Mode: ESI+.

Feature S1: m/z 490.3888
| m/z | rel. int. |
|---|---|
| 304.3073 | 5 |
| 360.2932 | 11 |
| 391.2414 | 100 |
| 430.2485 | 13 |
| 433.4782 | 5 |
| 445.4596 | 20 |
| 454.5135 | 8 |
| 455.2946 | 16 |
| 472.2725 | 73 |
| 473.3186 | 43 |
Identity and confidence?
Best ion formula, uncertain: C30H52NO4+. Much of the strong signal is not assigned to this ion. Retention 76.0 min.

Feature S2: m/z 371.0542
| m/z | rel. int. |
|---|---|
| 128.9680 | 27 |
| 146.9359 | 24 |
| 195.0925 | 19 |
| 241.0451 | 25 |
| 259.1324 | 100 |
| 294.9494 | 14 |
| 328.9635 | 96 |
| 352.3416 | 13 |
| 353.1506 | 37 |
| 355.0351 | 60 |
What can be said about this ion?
Likely metal adduct ion. This scan alone may not settle the call. Retention 76.1 min.

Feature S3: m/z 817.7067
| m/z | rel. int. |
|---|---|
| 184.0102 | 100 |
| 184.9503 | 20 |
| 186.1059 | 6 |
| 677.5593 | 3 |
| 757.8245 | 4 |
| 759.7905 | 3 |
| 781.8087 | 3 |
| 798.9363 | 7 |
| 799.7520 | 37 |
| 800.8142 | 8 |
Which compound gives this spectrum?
Best ion formula, uncertain: C47H96N2O6P+. What was isolated is the M+2 isotope of that ion. Retention 76.2 min.

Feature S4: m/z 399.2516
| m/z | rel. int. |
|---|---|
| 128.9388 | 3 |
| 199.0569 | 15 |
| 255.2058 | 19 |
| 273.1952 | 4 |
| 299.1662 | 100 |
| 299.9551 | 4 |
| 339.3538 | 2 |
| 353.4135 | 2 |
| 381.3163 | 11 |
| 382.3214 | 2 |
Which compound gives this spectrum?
The ion is C18H40O7P+. This scan alone may not settle the call. Much of the strong signal is not assigned to this ion. Retention 76.3 min.

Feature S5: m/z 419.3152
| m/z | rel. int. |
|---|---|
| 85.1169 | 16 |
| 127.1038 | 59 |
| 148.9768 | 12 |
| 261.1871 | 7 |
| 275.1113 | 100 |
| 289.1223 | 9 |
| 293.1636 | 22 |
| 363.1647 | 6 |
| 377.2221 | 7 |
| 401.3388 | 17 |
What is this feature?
The ion is C26H43O4+. This scan alone may not settle the call. Much of the strong signal is not assigned to this ion. Retention 76.3 min.

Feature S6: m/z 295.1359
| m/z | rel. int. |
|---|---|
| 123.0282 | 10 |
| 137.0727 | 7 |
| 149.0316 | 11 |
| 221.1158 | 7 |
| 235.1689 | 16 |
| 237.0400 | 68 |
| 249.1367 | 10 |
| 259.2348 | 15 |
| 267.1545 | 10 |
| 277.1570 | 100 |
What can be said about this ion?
Likely siloxane background ion. This scan alone may not settle the call. Retention 76.4 min.

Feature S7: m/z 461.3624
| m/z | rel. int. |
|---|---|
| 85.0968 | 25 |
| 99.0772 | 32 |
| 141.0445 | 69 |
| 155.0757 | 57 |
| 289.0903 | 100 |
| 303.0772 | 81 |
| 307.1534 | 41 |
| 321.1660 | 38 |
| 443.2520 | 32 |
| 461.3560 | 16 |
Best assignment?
The ion is C29H49O4+. This scan alone may not settle the call. Much of the strong signal is not assigned to this ion. Retention 76.6 min.

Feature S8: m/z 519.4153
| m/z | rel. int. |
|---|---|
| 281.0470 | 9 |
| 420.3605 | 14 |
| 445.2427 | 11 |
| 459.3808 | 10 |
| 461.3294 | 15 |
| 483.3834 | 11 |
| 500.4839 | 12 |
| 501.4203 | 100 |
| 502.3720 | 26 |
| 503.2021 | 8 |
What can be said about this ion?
Best ion formula, uncertain: C31H55N2O4+. This scan alone may not settle the call. Retention 76.6 min.

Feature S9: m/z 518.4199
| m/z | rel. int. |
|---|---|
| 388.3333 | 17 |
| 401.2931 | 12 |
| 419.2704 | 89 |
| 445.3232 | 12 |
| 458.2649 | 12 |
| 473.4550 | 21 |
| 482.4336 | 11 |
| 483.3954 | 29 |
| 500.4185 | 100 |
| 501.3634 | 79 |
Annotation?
Best ion formula, uncertain: C32H56NO4+. Much of the strong signal is not assigned to this ion. Retention 76.6 min.

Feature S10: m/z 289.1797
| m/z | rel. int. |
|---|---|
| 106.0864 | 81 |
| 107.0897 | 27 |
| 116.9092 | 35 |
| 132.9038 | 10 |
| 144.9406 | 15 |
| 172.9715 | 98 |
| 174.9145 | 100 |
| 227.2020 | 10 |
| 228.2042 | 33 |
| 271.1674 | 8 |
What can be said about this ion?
Best ion formula, uncertain: C18H25O3+. The call may need more than this one scan. Much of the strong signal is not assigned to this ion. Retention 76.6 min.

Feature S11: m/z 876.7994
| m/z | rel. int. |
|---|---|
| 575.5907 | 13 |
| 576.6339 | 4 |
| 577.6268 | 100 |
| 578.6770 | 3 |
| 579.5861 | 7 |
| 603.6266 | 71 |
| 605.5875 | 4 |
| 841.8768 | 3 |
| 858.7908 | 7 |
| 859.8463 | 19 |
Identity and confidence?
The ion is C55H106NO6+. This scan alone may not settle the call. Retention 76.7 min.

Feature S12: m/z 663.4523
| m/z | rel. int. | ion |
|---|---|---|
| 439.2032 | 14 | C26H32O4P+ |
| 495.2659 | 100 | C30H40O4P+ (loss of C12H24) |
| 551.3281 | 65 | C34H48O4P+ (loss of C8H16) |
| 607.3911 | 16 | C38H56O4P+ (loss of C4H8) |
| 663.4589 | 1 | precursor |
Annotation?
[M+H]+ of C42H63O4P, probably Tris(2,4-di-tert-butylphenyl)phosphate, CC(C)(C)c1ccc(OP(=O)(Oc2ccc(C(C)(C)C)cc2C(C)(C)C)Oc2ccc(C(C)(C)C)cc2C(C)(C)C)c(C(C)(C)C)c1. Class: Organic phosphoric acids and derivatives. Retention 76.9 min.
Possible structures for C42H63O4P [M+H]+ (probability): Tris(2,4-di-tert-butylphenyl)phosphate, CC(C)(C)c1ccc(OP(=O)(Oc2ccc(C(C)(C)C)cc2C(C)(C)C)Oc2ccc(C(C)(C)C)cc2C(C)(C)C)c(C(C)(C)C)c1, p=80% | tris(3,5-ditert-butylphenyl) phosphate, CC(C)(C)c1cc(OP(=O)(Oc2cc(C(C)(C)C)cc(C(C)(C)C)c2)Oc2cc(C(C)(C)C)cc(C(C)(C)C)c2)cc(C(C)(C)C)c1, p=4% | something else, p=16%

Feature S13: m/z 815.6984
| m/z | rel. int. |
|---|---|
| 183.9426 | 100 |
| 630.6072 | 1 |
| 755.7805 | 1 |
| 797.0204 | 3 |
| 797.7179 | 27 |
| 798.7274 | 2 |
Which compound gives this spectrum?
Best ion formula, uncertain: C47H96N2O6P+. Much of the strong signal is not assigned to this ion. Retention 77.2 min.

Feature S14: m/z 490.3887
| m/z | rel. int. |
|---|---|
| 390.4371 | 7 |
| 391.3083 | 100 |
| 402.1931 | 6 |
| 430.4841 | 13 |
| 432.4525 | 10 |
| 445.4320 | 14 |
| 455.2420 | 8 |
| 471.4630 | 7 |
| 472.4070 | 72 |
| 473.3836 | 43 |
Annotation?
Best ion formula, uncertain: C30H52NO4+. Retention 77.2 min.

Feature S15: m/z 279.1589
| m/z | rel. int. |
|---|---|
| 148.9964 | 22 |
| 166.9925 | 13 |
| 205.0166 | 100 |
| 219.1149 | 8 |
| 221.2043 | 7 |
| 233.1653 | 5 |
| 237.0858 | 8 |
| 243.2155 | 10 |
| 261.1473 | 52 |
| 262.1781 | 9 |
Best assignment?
Best ion formula, uncertain: C16H23O4+. Much of the strong signal is not assigned to this ion. Retention 77.4 min.

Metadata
Organism or sample type: Mus musculus
Mass spectrometer: LTQ Orbitrap Velos Pro
Study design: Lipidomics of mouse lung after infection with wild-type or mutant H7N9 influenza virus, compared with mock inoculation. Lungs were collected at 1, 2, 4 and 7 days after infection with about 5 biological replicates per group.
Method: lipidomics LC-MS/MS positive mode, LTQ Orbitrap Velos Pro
Material: lung
Time: 2 days
Dataset: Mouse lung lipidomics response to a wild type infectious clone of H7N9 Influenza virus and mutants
